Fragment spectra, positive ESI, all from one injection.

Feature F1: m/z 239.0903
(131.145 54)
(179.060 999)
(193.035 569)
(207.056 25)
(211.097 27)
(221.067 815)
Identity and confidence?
Tentative composition C12H15O5+. A better scan would help confirm this. Some main peaks are unassigned, so the spectrum may be mixed. Elutes at 10.5 min.

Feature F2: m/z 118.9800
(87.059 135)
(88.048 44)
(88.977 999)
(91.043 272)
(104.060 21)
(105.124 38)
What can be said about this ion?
Reads as inorganic or metal-containing ion. A better scan would help confirm this. Elutes at 10.7 min.

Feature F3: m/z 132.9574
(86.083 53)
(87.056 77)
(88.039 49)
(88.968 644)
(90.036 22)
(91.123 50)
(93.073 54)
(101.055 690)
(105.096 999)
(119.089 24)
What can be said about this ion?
Reads as inorganic or metal-containing ion. A better scan would help confirm this. Elutes at 10.8 min.

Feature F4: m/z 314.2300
(135.137 108)
(153.172 175)
(171.162 21)
(255.234 999) C16H31O2+
(296.234 53)
(297.282 32)
What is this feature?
Tentative composition C17H32NO4+. A better scan would help confirm this. Elutes at 10.9 min.

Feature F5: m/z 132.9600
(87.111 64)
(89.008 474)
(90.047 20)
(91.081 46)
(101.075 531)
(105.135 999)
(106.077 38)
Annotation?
Reads as inorganic or metal-containing ion. A better scan would help confirm this. Elutes at 10.9 min.

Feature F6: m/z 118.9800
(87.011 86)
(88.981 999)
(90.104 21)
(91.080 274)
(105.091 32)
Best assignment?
Reads as inorganic or metal-containing ion. A better scan would help confirm this. Elutes at 11.1 min.

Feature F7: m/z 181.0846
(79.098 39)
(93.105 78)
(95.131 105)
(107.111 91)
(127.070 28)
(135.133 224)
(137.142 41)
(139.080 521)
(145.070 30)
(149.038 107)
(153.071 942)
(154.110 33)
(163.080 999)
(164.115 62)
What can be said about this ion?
Tentative composition C10H13O3+. A better scan would help confirm this. Some main peaks are unassigned, so the spectrum may be mixed. Elutes at 11.2 min.

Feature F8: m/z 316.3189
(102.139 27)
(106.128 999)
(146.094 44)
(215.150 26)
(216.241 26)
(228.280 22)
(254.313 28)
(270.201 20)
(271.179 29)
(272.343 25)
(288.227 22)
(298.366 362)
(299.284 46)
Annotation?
Tentative composition C19H42NO2+. A better scan would help confirm this. Some main peaks are unassigned, so the spectrum may be mixed. Elutes at 11.2 min.

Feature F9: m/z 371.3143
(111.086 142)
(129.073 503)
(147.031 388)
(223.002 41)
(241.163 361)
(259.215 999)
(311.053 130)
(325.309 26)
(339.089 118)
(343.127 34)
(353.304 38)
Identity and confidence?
Tentative composition C22H43O4+. A better scan would help confirm this. Some main peaks are unassigned, so the spectrum may be mixed. Elutes at 11.6 min.

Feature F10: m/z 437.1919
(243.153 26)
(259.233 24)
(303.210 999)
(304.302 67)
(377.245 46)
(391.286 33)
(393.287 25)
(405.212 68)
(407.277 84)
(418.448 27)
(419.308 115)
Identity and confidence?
Tentative composition C24H30NaO6+. This ion alone may not settle the call. Elutes at 11.6 min.

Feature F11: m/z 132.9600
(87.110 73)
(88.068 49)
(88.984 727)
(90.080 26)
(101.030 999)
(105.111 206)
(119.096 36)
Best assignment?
Reads as inorganic or metal-containing ion. A better scan would help confirm this. Elutes at 11.7 min.

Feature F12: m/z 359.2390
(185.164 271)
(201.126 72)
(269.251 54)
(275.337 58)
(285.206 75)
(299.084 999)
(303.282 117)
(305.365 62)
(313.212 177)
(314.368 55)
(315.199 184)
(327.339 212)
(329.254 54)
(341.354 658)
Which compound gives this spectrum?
Reads as siloxane background ion. A better scan would help confirm this. Elutes at 11.7 min.

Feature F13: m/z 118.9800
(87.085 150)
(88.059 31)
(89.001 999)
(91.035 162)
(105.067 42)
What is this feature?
Reads as inorganic or metal-containing ion. A better scan would help confirm this. Elutes at 11.8 min.

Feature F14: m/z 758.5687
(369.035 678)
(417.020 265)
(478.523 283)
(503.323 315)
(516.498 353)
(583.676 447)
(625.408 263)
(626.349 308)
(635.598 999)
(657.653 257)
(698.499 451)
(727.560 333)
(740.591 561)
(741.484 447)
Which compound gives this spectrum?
Tentative composition C42H81NO8P+. A better scan would help confirm this. Elutes at 11.8 min.

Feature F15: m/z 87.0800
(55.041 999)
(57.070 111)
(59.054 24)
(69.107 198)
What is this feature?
Composition C5H11O+; not identified further. A better scan would help confirm this. Some main peaks are unassigned, so the spectrum may be mixed. Elutes at 11.8 min.

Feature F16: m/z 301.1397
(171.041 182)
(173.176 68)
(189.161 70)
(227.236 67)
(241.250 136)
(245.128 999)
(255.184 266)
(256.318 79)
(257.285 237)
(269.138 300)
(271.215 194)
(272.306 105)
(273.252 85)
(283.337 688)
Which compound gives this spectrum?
Tentative composition C16H22NaO4+. This ion alone may not settle the call. Some main peaks are unassigned, so the spectrum may be mixed. Elutes at 11.9 min.

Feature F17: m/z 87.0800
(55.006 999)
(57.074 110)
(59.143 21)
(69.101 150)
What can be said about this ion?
Tentative composition C5H11O+. A better scan would help confirm this. Some main peaks are unassigned, so the spectrum may be mixed. Elutes at 11.9 min.

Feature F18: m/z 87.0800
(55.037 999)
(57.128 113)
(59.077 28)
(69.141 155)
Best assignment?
Composition C5H11O+; not identified further. A better scan would help confirm this. Some main peaks are unassigned, so the spectrum may be mixed. Elutes at 11.9 min.

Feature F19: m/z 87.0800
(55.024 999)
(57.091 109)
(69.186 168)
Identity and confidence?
Tentative composition C5H11O+. A better scan would help confirm this. Some main peaks are unassigned, so the spectrum may be mixed. Elutes at 11.9 min.

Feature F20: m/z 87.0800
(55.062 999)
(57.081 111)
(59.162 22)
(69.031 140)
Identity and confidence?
Composition C5H11O+; not identified further. A better scan would help confirm this. Some main peaks are unassigned, so the spectrum may be mixed. Elutes at 12.0 min.

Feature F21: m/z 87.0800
(55.053 999) C4H7+
(57.053 119)
(59.120 22)
(69.137 134)
What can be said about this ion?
Likely formula C5H10O ([M+H]+, ion C5H11O+). Class: Organooxygen compounds. A better scan would help confirm this. Elutes at 12.0 min.
Candidates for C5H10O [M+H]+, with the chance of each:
6% Pentanal, CCCCC=O
5% 2-Pentanone, CCCC(C)=O
4% Isovaleraldehyde, CC(C)CC=O
85% not listed

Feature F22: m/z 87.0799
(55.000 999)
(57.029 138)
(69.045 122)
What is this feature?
Tentative composition C5H11O+. A better scan would help confirm this. Some main peaks are unassigned, so the spectrum may be mixed. Elutes at 12.0 min.

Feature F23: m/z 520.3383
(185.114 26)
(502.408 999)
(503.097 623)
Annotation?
Tentative composition C26H51NO7P+. A better scan would help confirm this. Some main peaks are unassigned, so the spectrum may be mixed. Elutes at 12.2 min.

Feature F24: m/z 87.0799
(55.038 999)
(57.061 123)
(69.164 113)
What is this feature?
Tentative composition C5H11O+. A better scan would help confirm this. Some main peaks are unassigned, so the spectrum may be mixed. Elutes at 12.3 min.

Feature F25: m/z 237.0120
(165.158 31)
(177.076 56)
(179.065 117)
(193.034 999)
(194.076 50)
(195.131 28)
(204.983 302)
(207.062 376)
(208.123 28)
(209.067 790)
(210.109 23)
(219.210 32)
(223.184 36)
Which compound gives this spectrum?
Reads as inorganic or metal-containing ion. A better scan would help confirm this. Elutes at 12.3 min.

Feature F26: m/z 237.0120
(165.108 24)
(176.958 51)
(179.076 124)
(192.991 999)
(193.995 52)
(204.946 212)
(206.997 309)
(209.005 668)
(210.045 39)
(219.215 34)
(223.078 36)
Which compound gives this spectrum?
Reads as inorganic or metal-containing ion. A better scan would help confirm this. Elutes at 12.7 min.

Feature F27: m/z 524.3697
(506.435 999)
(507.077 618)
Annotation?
Tentative composition C26H55NO7P+. A better scan would help confirm this. Some main peaks are unassigned, so the spectrum may be mixed. Elutes at 12.8 min.

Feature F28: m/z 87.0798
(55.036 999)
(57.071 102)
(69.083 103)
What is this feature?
Composition C5H11O+; not identified further. A better scan would help confirm this. Some main peaks are unassigned, so the spectrum may be mixed. Elutes at 13.2 min.

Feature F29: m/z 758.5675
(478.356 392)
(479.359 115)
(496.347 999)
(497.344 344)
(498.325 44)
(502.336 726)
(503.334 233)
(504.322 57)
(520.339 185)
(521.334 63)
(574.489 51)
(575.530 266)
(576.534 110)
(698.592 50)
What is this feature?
Tentative composition C42H81NO8P+. Elutes at 13.2 min.

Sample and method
Instrument: LTQ Orbitrap Velos (Thermo Scientific)
Study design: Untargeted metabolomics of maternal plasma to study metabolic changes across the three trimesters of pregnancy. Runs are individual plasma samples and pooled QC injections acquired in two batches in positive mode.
Run type: pooled QC
Study: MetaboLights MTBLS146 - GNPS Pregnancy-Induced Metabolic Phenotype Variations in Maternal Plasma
